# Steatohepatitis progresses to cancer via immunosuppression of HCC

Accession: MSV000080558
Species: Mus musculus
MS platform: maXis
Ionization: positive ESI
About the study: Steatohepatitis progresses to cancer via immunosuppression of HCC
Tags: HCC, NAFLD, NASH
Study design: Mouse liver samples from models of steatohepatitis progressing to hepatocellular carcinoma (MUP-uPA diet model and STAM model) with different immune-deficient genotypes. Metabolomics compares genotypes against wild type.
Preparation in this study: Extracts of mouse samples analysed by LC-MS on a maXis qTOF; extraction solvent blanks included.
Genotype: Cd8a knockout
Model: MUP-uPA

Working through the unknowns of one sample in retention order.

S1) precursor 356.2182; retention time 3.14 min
dominant [>50%]: 116.0714 [C5H10NO2+] | intermediate [10-50%]: 241.1578, 356.2228 | minor [<10%]: 86.0960 [C5H12N+], 117.0731, 159.1186, 213.1631 [C16H21+ (CH9N3O5 lost)], 214.1635, 239.1411, 303.1563, 305.1773, 323.1856, 354.1372, 354.2051
Result: Tentative composition C17H30N3O5+. A better scan would help confirm this. (p = 0.81)

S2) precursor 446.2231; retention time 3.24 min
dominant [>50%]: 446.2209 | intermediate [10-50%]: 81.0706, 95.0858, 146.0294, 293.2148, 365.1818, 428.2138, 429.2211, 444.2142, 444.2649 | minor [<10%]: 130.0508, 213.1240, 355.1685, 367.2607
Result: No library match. No formula scored well. Mass differences fit H2O to 428.2138. Small ions: 95.0858 C7H11+, 81.0706 C6H9+.

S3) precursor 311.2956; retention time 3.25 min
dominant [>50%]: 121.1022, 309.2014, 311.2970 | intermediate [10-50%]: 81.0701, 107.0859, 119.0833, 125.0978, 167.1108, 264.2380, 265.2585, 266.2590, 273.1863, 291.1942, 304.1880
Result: Tentative composition C20H39O2+. A better scan would help confirm this. Much of the strong signal is not assigned to this ion.

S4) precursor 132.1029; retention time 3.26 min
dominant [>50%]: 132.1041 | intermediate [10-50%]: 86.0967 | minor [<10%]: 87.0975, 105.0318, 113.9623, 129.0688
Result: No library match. No formula scored well. Mass differences fit CH2O2 to 86.0967. Small ions: 86.0967 C5H12N+. Possible markers: 86.0967 (leucine or isoleucine immonium).

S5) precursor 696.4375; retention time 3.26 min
dominant [>50%]: 696.4373 [C30H66NO16+ (precursor)] | intermediate [10-50%]: 89.0587 [C4H9O2+], 133.0867 [C6H13O3+], 177.1151, 679.4106 [C30H63O16+ (NH3 lost)] | minor [<10%]: 87.0433 [C4H7O2+], 265.1615 [C12H25O6+], 289.1861, 293.2212, 299.1505 [C15H23O6+], 303.1919 [C19H27O3+], 318.1095, 680.4130, 693.3684
Result: Tentative composition C30H66NO16+. (p = 0.75)

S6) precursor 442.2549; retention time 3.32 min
dominant [>50%]: 228.1248, 327.1924 [C16H27N2O5+ (C5H9NO2 lost)] | intermediate [10-50%]: 116.0713 [C5H10NO2+], 200.1296 [C10H18NO3+], 215.1412, 328.1969, 442.2557 [C21H36N3O7+ (precursor)] | minor [<10%]: 86.0957 [C5H12N+], 201.1300, 211.1423, 216.1423, 229.1287, 229.1531, 329.2018
Result: Tentatively COC(=O)CCC(=O)NC(CC(C)C)C(=O)NC(C(=O)N1CCCC1C(=O)O)C(C)C or a related isomer (C21H35N3O7, [M+H]+). Likely class: Carboxylic acids and derivatives. (p = 0.52).
Possible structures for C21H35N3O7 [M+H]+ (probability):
  COC(=O)CCC(=O)NC(CC(C)C)C(=O)NC(C(=O)N1CCCC1C(=O)O)C(C)C (0.11)
  CC(C)CC(NC(=O)CCCC(=O)O)C(=O)NC(C(=O)N1CCCC1C(=O)O)C(C)C (in silico) (0.03)
  something else (0.86)

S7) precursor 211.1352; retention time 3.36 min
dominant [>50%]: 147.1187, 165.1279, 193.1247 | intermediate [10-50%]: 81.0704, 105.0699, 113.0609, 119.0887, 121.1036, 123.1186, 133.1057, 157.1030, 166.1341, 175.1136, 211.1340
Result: Ion formula C12H19O3+; adduct and structure open. A better scan would help confirm this.

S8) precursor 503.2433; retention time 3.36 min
dominant [>50%]: 503.2437 [C26H40NaO6S+ (precursor)] | intermediate [10-50%]: 466.2628, 485.2364 [C26H38NaO5S+ (H2O lost)] | minor [<10%]: 126.0238, 177.0367, 203.0508, 229.1461, 243.0835, 307.1896, 400.2194, 448.2563, 467.2650, 484.2754, 486.2468
Result: Tentative composition C26H40NaO6S+. Another ion of the same compound would help confirm this. (p = 0.61)

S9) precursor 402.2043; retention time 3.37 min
dominant [>50%]: 140.0722, 287.1418 | intermediate [10-50%]: 112.0748 [C6H10NO+], 116.0715 [C5H10NO2+], 259.1468 [C20H19+ (CH9N3O5 lost)], 288.1479, 402.2039 [C21H28N3O5+ (precursor)] | minor [<10%]: 113.0817, 141.0777, 231.0550, 260.1550, 367.2144, 369.2528, 385.2271
Result: Likely formula C21H27N3O5 ([M+H]+, ion C21H28N3O5+). Likely class: Polypeptides. (p = 0.94).
Possible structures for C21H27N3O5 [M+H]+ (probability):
  CC(=O)N1CCCC1C(=O)NC(Cc1ccccc1)C(=O)N1CCCC1C(=O)O (in silico) (0.23)
  something else (0.77)

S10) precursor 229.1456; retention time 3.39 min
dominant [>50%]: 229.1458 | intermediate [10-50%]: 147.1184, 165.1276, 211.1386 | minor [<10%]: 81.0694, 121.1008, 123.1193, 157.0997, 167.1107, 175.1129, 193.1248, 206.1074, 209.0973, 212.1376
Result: Tentative composition C12H21O4+.

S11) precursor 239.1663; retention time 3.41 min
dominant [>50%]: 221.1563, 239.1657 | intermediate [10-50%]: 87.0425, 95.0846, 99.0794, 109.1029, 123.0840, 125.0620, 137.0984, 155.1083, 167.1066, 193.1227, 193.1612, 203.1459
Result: Ion formula C14H23O3+; adduct and structure open. A better scan would help confirm this.

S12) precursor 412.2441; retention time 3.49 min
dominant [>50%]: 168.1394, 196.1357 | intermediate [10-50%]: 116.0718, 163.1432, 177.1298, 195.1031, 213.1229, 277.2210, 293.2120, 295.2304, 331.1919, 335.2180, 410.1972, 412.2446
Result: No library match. No formula scored well. Small ions: 116.0718 C5H10NO2+.

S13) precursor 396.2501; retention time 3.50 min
dominant [>50%]: 213.1258 | intermediate [10-50%]: 214.1279, 227.1208, 255.1146 | minor [<10%]: 116.0719, 184.1428 [C9H18N3O+], 215.1287, 228.1203, 283.1060, 376.2168, 390.2017, 394.1999, 394.2295, 396.2481 [C20H34N3O5+ (precursor)]
Result: Likely formula C20H33N3O5 ([M+H]+, ion C20H34N3O5+). A better scan would help confirm this. (p = 0.75)

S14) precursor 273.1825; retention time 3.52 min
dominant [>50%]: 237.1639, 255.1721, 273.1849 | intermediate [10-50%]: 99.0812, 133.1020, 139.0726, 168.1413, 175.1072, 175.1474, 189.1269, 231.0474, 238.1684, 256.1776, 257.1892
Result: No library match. No formula scored well. Mass differences fit H2O to 255.1721.

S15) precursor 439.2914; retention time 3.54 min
dominant [>50%]: 439.2904 [C22H39N4O5+ (precursor)] | intermediate [10-50%]: 147.1161 [C11H15+], 183.1515, 211.1442 [C11H19N2O2+], 229.1559 [C11H21N2O3+], 251.1802 [C19H23+ (C3H16N4O5 lost)], 269.1926 [C19H25O+ (C3H14N4O4 lost)], 287.2000 [C19H27O2+ (C3H12N4O3 lost)], 324.2284 [C17H30N3O3+ (C5H9NO2 lost)], 351.2310, 369.2414, 387.2556, 405.2614, 437.2320
Result: Likely formula C22H38N4O5 ([M+H]+, ion C22H39N4O5+). A better scan would help confirm this. (p = 0.92).
Possible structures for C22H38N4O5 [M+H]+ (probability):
  CCC(C)C(N)C(=O)N1CCCC1C(=O)NC(CC(C)C)C(=O)N1CCCC1C(=O)O (in silico) (0.04)
  CC(C)CC(N)C(=O)N1CCCC1C(=O)NC(CC(C)C)C(=O)N1CCCC1C(=O)O (in silico) (0.04)
  CCC(C)C(NC(=O)C1CCCN1C(=O)C(N)CC(C)C)C(=O)N1CCCC1C(=O)O (in silico) (0.03)
  something else (0.89)

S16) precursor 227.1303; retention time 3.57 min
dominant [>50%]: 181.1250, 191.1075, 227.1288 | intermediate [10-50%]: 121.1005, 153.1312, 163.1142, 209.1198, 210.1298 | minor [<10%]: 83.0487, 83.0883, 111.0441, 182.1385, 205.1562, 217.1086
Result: Ion formula C12H19O4+; adduct and structure open. A better scan would help confirm this.

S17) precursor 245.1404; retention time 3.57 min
dominant [>50%]: 209.1192 [C12H17O3+ (2 H2O lost)], 227.1280 [C12H19O4+ (H2O lost)] | intermediate [10-50%]: 99.0779, 111.0450 [C6H7O2+ (C6H14O3 lost)], 131.0884, 135.1179 [C10H15+ (C2H6O5 lost)], 145.1018 [C11H13+ (CH8O5 lost)], 149.0964 [C10H13O+ (C2H8O4 lost)], 153.1302, 163.1127 [C11H15O+ (CH6O4 lost)], 181.1227 [C11H17O2+ (CH2O2 + H2O lost)], 191.1080 [C12H15O2+ (3 H2O lost)], 210.1238, 228.1332
Result: Likely formula C12H20O5 ([M+H]+, ion C12H21O5+). (p = 0.83).
Possible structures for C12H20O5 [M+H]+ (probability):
  4-Oxododecanedioic acid, O=C(O)CCCCCCCC(=O)CCC(=O)O (0.15)
  6-Oxododecanedioic acid, O=C(O)CCCCCC(=O)CCCCC(=O)O (0.11)
  something else (0.74)

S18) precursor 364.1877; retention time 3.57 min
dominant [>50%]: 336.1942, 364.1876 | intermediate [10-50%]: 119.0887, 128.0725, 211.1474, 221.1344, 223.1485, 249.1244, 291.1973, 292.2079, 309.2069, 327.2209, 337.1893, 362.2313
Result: Ion formula C18H26N3O5+; adduct and structure open. A better scan would help confirm this.

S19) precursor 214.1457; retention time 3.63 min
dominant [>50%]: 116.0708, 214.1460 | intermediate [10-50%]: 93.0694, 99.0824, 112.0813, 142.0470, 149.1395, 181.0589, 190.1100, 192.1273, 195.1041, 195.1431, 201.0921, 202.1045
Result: Tentative composition C11H20NO3+.

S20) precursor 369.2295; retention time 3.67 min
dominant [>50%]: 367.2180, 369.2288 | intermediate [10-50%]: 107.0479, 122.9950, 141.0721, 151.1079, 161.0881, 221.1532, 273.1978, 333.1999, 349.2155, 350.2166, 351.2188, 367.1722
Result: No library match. No formula scored well. Mass differences fit H2O to 351.2188.

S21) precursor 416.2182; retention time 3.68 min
dominant [>50%]: 126.0922 [C7H12NO+], 154.0879 | intermediate [10-50%]: 116.0708 [C5H10NO2+], 213.1227 [C10H17N2O3+], 273.1610, 301.1584, 302.1630, 317.2131 [C20H29O3+ (C2HN3O2 lost)], 318.2126, 335.2240, 414.2403, 416.2211 [C22H30N3O5+ (precursor)] | minor [<10%]: 155.0882, 235.1368
Result: Likely formula C22H29N3O5 ([M+H]+, ion C22H30N3O5+). A better scan would help confirm this. (p = 0.73)

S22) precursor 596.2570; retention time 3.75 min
dominant [>50%]: 462.2671, 480.2791, 498.2874 [C26H44NO6S+ (H2O4S lost)] | intermediate [10-50%]: 126.0240, 199.1517 [C12H23S+], 319.2448, 337.2546, 338.2616, 463.2774, 481.2788, 499.2908 | minor [<10%]: 159.1181 [C12H15+], 225.1644 [C17H21+], 241.1954 [C18H25+]
Result: Tentatively 3-Sulfocholyltaurine, CC(CCC(=O)NCCS(=O)(=O)O)C1CCC2C3C(O)CC4CC(OS(=O)(=O)O)CCC4(C)C3CC(O)C12C or a related isomer (C26H45NO10S2, [M+H]+). Likely class: Steroids and steroid derivatives. (p = 0.52).
Possible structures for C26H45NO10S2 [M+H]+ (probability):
  3-Sulfocholyltaurine, CC(CCC(=O)NCCS(=O)(=O)O)C1CCC2C3C(O)CC4CC(OS(=O)(=O)O)CCC4(C)C3CC(O)C12C (0.32)
  CC(CCC(=O)NCCS(=O)(=O)O)C1CCC2C3C(OS(=O)(=O)O)CC4CC(O)CCC4(C)C3CC(O)C12C (0.07)
  CC(CCC(=O)NCCS(=O)(=O)O)C1CCC2C3C(OS(=O)(=O)O)C(O)C4CC(O)CCC4(C)C3CCC12C (0.03)
  something else (0.58)

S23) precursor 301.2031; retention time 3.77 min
dominant [>50%]: 169.0868 [C9H13O3+ (C7H16O2 lost)], 283.1926 [C16H27O4+ (H2O lost)] | intermediate [10-50%]: 141.1292, 151.0757 [C9H11O2+ (C7H18O3 lost)], 157.0872 [C8H13O3+ (C8H16O2 lost)], 170.0936, 219.1747 [C15H23O+ (CH6O4 lost)], 247.1700 [C16H23O2+ (3 H2O lost)], 265.1839, 284.1982 | minor [<10%]: 107.0487 [C7H7O+ (C9H22O4 lost)], 117.0713 [C9H9+ (C7H20O5 lost)], 139.0770, 299.1838
Result: Likely formula C16H28O5 ([M+H]+, ion C16H29O5+). (p = 0.86).
Possible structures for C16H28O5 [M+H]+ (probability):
  CCCCCC(=O)CCC1C(O)CC(O)C1CCC(=O)O (0.21)
  something else (0.79)

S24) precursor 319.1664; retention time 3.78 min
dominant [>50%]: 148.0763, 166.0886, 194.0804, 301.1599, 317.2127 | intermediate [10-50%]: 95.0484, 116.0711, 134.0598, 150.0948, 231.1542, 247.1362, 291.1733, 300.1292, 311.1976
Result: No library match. No formula scored well. Mass differences fit CO to 291.1733. Small ions: 116.0711 C5H10NO2+.

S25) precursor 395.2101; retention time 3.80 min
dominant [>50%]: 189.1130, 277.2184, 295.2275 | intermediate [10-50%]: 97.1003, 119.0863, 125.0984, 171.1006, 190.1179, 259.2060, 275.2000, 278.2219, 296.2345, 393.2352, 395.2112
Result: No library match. No formula scored well. Small ions: 97.1003 C7H13+.

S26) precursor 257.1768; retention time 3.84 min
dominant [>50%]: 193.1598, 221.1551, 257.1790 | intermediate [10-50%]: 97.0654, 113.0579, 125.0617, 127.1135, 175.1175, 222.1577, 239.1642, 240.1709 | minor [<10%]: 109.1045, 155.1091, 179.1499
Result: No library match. Formula candidates: C14H25O4+ 0.67. Top candidate: [M+H]+ of C14H24O4. Under C14H25O4+: peaks explained: 239.1642 C14H23O3+, 221.1551 C14H21O2+, 193.1598 C13H21O+, 113.0579 C6H9O2+, 97.0654 C6H9O+. Mass differences fit H2O to 239.1642, 2 H2O to 221.1551, CH2O2 + H2O to 193.1598.

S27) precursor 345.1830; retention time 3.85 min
dominant [>50%]: 202.1249, 230.1194 [C14H16NO2+ (C5H9NO2 lost)] | intermediate [10-50%]: 231.1258, 261.1863 [C17H25O2+ (C2N2O2 lost)], 345.1810 [C19H25N2O4+ (precursor)] | minor [<10%]: 81.0701 [C6H9+], 99.0818 [C6H11O+], 145.1086, 203.1287, 209.1199, 275.2032, 307.1949, 308.1942, 325.2091
Result: Likely formula C19H24N2O4 ([M+H]+, ion C19H25N2O4+). A better scan would help confirm this. (p = 0.84)

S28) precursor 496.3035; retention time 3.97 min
dominant [>50%]: 184.0759 [C12H10NO+], 213.1262 | intermediate [10-50%]: 414.3228 [C23H44NO5+ (H3O3P lost)], 496.3028 [C23H47NO8P+ (precursor)] | minor [<10%]: 86.0970, 104.1066 [C5H14NO+], 116.0693 [C5H10NO2+], 125.0012 [C2H6O4P+], 184.1325 [C10H18NO2+], 185.0785, 214.1291, 312.1980, 478.2842, 480.2911
Result: A weak lead: PC 15:0, C23H46NO8P, [M+H]+. A better scan would help confirm this. (p = 0.70)

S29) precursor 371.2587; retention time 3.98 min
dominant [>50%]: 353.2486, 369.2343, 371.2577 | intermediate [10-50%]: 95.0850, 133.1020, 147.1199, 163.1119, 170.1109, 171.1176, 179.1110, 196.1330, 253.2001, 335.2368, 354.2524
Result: Tentative composition C24H35O3+.
